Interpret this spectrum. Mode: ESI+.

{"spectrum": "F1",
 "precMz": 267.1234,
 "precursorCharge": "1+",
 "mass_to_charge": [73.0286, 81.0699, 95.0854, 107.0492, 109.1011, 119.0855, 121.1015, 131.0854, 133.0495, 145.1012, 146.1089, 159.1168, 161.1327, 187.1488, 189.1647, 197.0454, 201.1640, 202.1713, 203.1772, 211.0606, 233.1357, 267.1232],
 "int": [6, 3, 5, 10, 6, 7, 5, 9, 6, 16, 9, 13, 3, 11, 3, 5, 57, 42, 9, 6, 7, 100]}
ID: Ion formula probably C14H19O5+. This scan alone may not settle the call. tR 177 s.

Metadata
Source given for the study: environmental samples
Acquired on: Q Exactive
Preparation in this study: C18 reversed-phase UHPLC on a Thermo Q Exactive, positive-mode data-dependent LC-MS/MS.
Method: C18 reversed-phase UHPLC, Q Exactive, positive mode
Title: EMP 500 Metabolomics
Accession: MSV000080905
